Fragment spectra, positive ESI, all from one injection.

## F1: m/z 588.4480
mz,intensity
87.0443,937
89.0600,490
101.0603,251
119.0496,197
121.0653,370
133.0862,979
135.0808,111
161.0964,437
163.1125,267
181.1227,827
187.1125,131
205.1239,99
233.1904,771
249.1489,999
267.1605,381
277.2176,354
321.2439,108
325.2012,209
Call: By mass alone: 163.1125 C11H15O+, 135.0808 C9H11O+, 121.0653 C8H9O+, 101.0603 C5H9O2+, 89.0600 C4H9O2+, 87.0443 C4H7O2+. Possible markers: 89.0600 (polyethylene glycol unit). RT 11.0 min.

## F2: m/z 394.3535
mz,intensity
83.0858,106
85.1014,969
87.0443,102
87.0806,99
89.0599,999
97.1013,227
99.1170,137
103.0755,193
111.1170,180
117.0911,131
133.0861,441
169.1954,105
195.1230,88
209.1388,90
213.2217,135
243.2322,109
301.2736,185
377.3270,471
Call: By mass alone: 169.1954 C12H25+, 111.1170 C8H15+, 99.1170 C7H15+, 97.1013 C7H13+, 89.0599 C4H9O2+, 87.0443 C4H7O2+, 85.1014 C6H13+, 83.0858 C6H11+. Possible markers: 89.0599 (polyethylene glycol unit). RT 11.1 min.

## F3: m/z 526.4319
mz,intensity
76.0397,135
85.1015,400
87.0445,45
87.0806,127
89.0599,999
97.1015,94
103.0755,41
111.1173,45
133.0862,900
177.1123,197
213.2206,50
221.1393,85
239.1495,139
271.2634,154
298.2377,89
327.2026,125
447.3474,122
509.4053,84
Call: By mass alone: 97.1015 C7H13+, 89.0599 C4H9O2+, 85.1015 C6H13+, 76.0397 C2H6NO2+. Possible markers: 89.0599 (polyethylene glycol unit). RT 11.1 min.

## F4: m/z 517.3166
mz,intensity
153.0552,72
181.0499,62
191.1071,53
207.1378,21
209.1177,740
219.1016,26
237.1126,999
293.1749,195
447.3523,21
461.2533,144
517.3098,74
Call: By mass alone: 153.0552 C8H9O3+. RT 11.1 min.

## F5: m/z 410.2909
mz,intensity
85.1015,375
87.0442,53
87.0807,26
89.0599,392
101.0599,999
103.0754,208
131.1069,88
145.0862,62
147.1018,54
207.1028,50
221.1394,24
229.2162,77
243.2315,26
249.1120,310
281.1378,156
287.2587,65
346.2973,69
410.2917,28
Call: By mass alone: 89.0599 C4H9O2+, 87.0442 C4H7O2+, 85.1015 C6H13+. Possible markers: 89.0599 (polyethylene glycol unit). RT 11.1 min.

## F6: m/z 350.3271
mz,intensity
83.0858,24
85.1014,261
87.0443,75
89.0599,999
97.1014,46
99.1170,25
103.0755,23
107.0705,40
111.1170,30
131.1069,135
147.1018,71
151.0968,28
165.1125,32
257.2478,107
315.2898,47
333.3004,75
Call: By mass alone: 89.0599 C4H9O2+, 87.0443 C4H7O2+, 85.1014 C6H13+. Possible markers: 89.0599 (polyethylene glycol unit). RT 11.1 min.

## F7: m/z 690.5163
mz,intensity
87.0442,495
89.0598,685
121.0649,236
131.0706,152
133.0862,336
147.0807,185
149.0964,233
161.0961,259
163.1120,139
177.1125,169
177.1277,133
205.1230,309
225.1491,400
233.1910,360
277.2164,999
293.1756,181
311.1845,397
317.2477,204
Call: By mass alone: 89.0598 C4H9O2+, 87.0442 C4H7O2+. Possible markers: 89.0598 (polyethylene glycol unit). RT 11.1 min.

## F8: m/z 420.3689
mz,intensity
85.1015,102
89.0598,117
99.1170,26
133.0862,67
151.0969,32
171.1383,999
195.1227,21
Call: By mass alone: 89.0598 C4H9O2+, 85.1015 C6H13+. RT 11.1 min.

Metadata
Source given for the study: Pseudonitzschia
Instrument: Q-Exactive
Preparation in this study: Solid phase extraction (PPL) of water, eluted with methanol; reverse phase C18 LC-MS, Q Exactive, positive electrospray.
Sample metadata: extract: unfiltered; setting: coastal seawater site; material: coastal seawater dissolved organic matter
Dataset: Pseudonitzschia Metabolomes
Tags: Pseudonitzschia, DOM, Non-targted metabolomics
